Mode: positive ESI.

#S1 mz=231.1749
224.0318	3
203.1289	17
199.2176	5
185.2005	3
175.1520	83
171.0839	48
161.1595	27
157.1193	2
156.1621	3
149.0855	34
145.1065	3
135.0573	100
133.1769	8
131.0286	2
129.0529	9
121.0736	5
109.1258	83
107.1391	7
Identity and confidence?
Ion formula C16H23O+; adduct and structure open. This scan alone may not settle the call. Some main peaks are unassigned, so the spectrum may be mixed. Observed at 9.2 min.

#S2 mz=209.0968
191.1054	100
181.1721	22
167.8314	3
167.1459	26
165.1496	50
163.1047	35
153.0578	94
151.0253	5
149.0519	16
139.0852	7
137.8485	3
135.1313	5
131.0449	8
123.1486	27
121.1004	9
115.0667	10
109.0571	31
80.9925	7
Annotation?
Ion formula probably C15H13O+. This scan alone may not settle the call. Some main peaks are unassigned, so the spectrum may be mixed. Observed at 9.3 min.

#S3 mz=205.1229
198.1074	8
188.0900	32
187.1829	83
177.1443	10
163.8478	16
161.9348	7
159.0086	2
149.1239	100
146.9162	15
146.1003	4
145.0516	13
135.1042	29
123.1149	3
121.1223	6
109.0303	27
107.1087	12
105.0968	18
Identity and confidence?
Ion formula C13H17O2+; adduct and structure open. This scan alone may not settle the call. Some main peaks are unassigned, so the spectrum may be mixed. Observed at 9.3 min.

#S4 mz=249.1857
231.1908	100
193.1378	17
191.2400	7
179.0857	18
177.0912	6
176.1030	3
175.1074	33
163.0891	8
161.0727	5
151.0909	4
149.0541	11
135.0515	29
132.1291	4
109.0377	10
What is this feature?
Ion formula C16H25O2+; adduct and structure open. This scan alone may not settle the call. Some main peaks are unassigned, so the spectrum may be mixed. Observed at 9.4 min.

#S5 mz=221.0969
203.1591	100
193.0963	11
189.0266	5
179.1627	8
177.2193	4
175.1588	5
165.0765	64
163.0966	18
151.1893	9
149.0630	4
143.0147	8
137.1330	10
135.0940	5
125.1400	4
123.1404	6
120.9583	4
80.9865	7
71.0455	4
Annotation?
Ion formula C16H13O+; adduct and structure open. This scan alone may not settle the call. Some main peaks are unassigned, so the spectrum may be mixed. Observed at 9.4 min.

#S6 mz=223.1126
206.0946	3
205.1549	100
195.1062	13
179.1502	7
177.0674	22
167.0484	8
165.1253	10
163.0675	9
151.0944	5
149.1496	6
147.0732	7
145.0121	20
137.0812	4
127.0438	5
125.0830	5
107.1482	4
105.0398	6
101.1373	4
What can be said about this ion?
Ion formula C16H15O+; adduct and structure open. This scan alone may not settle the call. Some main peaks are unassigned, so the spectrum may be mixed. Observed at 9.4 min.

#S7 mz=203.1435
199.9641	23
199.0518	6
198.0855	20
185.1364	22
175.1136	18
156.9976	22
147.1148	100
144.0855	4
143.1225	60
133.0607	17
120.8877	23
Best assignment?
Ion formula C14H19O+; adduct and structure open. This scan alone may not settle the call. Some main peaks are unassigned, so the spectrum may be mixed. Observed at 9.5 min.

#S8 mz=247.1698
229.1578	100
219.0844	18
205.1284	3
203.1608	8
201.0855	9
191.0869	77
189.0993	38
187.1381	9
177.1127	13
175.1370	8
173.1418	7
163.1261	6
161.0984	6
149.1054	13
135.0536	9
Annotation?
Ion formula probably C16H23O2+. Some main peaks are unassigned, so the spectrum may be mixed. Observed at 9.5 min.

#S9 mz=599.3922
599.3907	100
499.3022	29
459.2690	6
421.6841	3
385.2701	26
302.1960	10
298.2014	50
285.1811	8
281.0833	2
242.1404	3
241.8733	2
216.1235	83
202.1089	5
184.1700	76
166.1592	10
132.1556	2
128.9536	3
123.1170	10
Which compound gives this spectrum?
Low-mass fragments fit 166.1592 C11H20N+, 123.1170 C9H15+. Candidate ion formulas, none certain: C31H55N2O9+, score 0.12. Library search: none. Observed at 9.6 min.

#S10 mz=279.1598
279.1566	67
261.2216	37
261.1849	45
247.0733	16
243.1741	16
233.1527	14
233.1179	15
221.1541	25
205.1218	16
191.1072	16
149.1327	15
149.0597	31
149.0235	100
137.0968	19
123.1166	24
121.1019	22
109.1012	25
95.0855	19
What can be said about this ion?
Neutral losses: C2H6O to 233.1179. Peaks explained: 149.0597 C9H9O2+, 149.0235 C8H5O3+, 109.1012 C8H13+. Ion C16H23O4+, likely [M+H]+ of C16H22O4; structure open. Likely class: Benzene and substituted derivatives. (p = 0.84). Observed at 9.7 min.

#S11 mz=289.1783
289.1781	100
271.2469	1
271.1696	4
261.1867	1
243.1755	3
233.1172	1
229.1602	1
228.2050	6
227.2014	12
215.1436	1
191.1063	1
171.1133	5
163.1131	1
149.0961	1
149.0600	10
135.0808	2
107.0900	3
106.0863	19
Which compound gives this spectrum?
Low-mass fragments fit 135.0808 C9H11O+. Formula: undetermined. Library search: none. Observed at 9.7 min.

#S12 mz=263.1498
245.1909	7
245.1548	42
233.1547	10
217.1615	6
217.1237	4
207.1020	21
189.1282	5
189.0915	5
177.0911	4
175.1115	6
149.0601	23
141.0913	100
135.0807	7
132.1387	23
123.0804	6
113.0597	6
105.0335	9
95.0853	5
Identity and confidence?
Low-mass fragments fit 141.0913 C8H13O2+, 132.1387 C7H18NO+. Formula: undetermined. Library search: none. Observed at 9.7 min.

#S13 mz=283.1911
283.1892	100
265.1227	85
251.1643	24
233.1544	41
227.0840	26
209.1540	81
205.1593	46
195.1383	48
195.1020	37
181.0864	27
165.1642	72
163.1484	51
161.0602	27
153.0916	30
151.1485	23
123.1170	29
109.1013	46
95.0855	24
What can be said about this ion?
Neutral losses: CH4O to 251.1643, C5H8O4 to 151.1485. Fragment formulas: 209.1540 C13H21O2+, 165.1642 C12H21+. Ion C16H27O4+, likely [M+H]+ of C16H26O4; structure open. (p = 0.85). Observed at 9.7 min.

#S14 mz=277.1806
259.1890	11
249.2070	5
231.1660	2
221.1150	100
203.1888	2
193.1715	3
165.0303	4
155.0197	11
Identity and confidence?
Ion formula C17H25O3+; adduct and structure open. This scan alone may not settle the call. Observed at 9.9 min.

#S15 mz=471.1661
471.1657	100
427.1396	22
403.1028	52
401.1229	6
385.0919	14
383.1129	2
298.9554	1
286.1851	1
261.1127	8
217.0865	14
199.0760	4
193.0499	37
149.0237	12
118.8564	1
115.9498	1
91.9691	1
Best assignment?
Neutral losses: C5H8 to 403.1028. Assigned ions: 427.1396 C23H23O8+, 403.1028 C20H19O9+, 193.0499 C10H9O4+. Ion formula probably C25H27O9+. (p = 0.54). Observed at 9.9 min.
Candidates for C25H26O9 [M+H]+, with the chance of each: O=C1OCCCCCOC(=O)c2ccc(cc2)C(=O)OCCOCCOC(=O)c2ccc1cc2 (in silico) (9%) | CC1(C)COC(=O)c2ccc(cc2)C(=O)OCCOCCOC(=O)c2ccc(cc2)C(=O)OC1 (in silico) (3%) | none of these (88%)

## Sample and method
Organism: Homo sapiens
MS platform: LTQ Orbitrap Velos
Time: 24 h
Treatment: icMERS-CoV infection
Method: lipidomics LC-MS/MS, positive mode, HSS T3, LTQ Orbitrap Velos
Material: primary lung fibroblasts
Study: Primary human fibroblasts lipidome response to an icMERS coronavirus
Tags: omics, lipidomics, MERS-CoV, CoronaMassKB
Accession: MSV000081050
